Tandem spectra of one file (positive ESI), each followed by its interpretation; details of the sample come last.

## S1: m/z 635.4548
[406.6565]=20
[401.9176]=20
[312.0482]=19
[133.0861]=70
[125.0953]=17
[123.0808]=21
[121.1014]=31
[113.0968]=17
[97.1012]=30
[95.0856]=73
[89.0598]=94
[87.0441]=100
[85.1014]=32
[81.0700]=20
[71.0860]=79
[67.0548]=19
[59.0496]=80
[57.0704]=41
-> Fragments with one fitting formula: 133.0861 C6H13O3+, 123.0808 C8H11O+, 113.0968 C7H13O+, 97.1012 C7H13+, 95.0856 C7H11+, 89.0598 C4H9O2+, 87.0441 C4H7O2+, 85.1014 C6H13+, 81.0700 C6H9+, 71.0860 C5H11+, 67.0548 C5H7+, 59.0496 C3H7O+, 57.0704 C4H9+. Retention time: 8.9 min.

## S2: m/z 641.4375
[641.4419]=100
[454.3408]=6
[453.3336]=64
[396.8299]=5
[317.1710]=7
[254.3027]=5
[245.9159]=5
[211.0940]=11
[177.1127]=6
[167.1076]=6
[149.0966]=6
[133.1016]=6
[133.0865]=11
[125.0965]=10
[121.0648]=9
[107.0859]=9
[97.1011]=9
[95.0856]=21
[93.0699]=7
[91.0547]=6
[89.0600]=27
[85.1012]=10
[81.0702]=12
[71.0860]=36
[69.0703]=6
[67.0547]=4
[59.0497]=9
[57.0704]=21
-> Fragments with one fitting formula: 167.1076 C10H15O2+, 149.0966 C10H13O+, 133.1016 C10H13+, 133.0865 C6H13O3+, 121.0648 C8H9O+, 107.0859 C8H11+, 97.1011 C7H13+, 95.0856 C7H11+, 93.0699 C7H9+, 91.0547 C7H7+, 89.0600 C4H9O2+, 85.1012 C6H13+, 81.0702 C6H9+, 71.0860 C5H11+, 69.0703 C5H9+, 67.0547 C5H7+, 59.0497 C3H7O+, 57.0704 C4H9+. Ranked ion formulas (unconfirmed): C34H61N2O9+ 0.20. Retention time: 8.8 min.

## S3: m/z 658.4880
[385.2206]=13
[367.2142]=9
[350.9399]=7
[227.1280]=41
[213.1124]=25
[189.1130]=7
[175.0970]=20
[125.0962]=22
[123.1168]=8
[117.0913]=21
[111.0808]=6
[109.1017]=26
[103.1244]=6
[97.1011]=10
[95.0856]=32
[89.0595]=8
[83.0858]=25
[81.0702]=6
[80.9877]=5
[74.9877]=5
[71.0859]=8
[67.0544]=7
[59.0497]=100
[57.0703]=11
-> Ion formula probably C36H68NO9+. Retention time: 9.2 min.
Annotated peaks: m/z 227.1280 C12H19O4+ | m/z 213.1124 C11H17O4+ | m/z 189.1130 C9H17O4+ | m/z 175.0970 C8H15O4+ | m/z 123.1168 C9H15+ | m/z 117.0913 C6H13O2+ | m/z 111.0808 C7H11O+ | m/z 109.1017 C8H13+ | m/z 97.1011 C7H13+ | m/z 95.0856 C7H11+ | m/z 83.0858 C6H11+ | m/z 81.0702 C6H9+ | m/z 71.0859 C5H11+ | m/z 67.0544 C5H7+ | m/z 59.0497 C3H7O+ | m/z 57.0703 C4H9+

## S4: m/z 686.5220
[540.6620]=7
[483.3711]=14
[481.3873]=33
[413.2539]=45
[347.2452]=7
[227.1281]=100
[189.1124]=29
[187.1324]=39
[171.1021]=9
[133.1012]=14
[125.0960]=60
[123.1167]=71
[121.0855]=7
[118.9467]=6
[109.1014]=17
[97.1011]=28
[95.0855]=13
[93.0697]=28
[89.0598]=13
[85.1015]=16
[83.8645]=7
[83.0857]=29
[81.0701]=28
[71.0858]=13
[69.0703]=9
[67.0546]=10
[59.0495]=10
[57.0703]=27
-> Ion formula probably C38H72NO9+. Retention time: 9.3 min.
Annotated peaks: m/z 413.2539 C22H37O7+ | m/z 227.1281 C12H19O4+ | m/z 189.1124 C9H17O4+ | m/z 187.1324 C10H19O3+ | m/z 171.1021 C9H15O3+ | m/z 133.1012 C10H13+ | m/z 123.1167 C9H15+ | m/z 109.1014 C8H13+ | m/z 97.1011 C7H13+ | m/z 95.0855 C7H11+ | m/z 93.0697 C7H9+ | m/z 85.1015 C6H13+ | m/z 83.0857 C6H11+ | m/z 81.0701 C6H9+ | m/z 71.0858 C5H11+ | m/z 69.0703 C5H9+ | m/z 67.0546 C5H7+ | m/z 59.0495 C3H7O+ | m/z 57.0703 C4H9+

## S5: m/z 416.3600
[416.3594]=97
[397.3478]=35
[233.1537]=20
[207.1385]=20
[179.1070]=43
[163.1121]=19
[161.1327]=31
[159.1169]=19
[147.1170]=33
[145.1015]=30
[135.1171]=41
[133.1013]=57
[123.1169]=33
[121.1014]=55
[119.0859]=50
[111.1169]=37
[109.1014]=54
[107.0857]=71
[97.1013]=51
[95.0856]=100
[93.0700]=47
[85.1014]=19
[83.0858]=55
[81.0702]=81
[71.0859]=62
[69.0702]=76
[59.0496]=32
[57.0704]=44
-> Ion formula probably C28H47O2+. The selected precursor is its M+1 isotope peak. Retention time: 9.2 min.

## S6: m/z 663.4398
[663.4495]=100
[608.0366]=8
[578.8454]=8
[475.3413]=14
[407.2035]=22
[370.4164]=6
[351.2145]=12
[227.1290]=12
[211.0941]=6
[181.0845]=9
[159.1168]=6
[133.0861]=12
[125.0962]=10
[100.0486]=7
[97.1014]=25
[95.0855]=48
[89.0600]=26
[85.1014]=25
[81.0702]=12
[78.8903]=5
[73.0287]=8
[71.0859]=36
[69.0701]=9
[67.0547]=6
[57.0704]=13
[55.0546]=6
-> Fragments with one fitting formula: 159.1168 C12H15+, 133.0861 C6H13O3+, 97.1014 C7H13+, 95.0855 C7H11+, 89.0600 C4H9O2+, 85.1014 C6H13+, 81.0702 C6H9+, 73.0287 C3H5O2+, 71.0859 C5H11+, 69.0701 C5H9+, 67.0547 C5H7+, 57.0704 C4H9+, 55.0546 C4H7+. Retention time: 9.1 min.

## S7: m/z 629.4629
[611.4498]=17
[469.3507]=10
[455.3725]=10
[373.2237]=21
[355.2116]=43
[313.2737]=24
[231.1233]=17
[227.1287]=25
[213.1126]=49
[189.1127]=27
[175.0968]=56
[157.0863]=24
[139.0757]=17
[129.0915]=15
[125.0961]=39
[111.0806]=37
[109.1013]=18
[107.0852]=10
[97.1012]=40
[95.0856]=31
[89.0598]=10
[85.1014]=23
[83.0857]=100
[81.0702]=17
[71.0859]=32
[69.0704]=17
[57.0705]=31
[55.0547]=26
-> Ion formula probably C35H65O9+. Retention time: 8.8 min.
Annotated peaks: m/z 455.3725 C27H51O5+ | m/z 373.2237 C19H33O7+ | m/z 355.2116 C19H31O6+ | m/z 313.2737 C19H37O3+ | m/z 231.1233 C11H19O5+ | m/z 227.1287 C12H19O4+ | m/z 213.1126 C11H17O4+ | m/z 189.1127 C9H17O4+ | m/z 175.0968 C8H15O4+ | m/z 157.0863 C8H13O3+ | m/z 139.0757 C8H11O2+ | m/z 129.0915 C7H13O2+ | m/z 111.0806 C7H11O+ | m/z 109.1013 C8H13+ | m/z 107.0852 C8H11+ | m/z 97.1012 C7H13+ | m/z 95.0856 C7H11+ | m/z 85.1014 C6H13+ | m/z 83.0857 C6H11+ | m/z 81.0702 C6H9+ | m/z 71.0859 C5H11+ | m/z 69.0704 C5H9+ | m/z 57.0705 C4H9+ | m/z 55.0547 C4H7+

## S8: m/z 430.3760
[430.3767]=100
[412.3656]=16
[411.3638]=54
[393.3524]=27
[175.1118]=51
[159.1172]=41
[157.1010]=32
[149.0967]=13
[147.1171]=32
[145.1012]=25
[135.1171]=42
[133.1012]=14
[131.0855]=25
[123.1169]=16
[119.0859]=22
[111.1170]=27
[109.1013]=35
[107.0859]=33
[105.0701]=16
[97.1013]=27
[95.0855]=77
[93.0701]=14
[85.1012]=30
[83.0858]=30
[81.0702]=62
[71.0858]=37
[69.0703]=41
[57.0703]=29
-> Ion formula probably C29H49O2+. The selected precursor is its M+1 isotope peak. Retention time: 9.2 min.

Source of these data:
Mass spectrometer: Q Exactive
Method: C18 RP-UHPLC Q Exactive positive
Run type: blank
Title: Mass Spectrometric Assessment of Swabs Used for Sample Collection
Tags: Swab, metabolomics, GNPS, feces
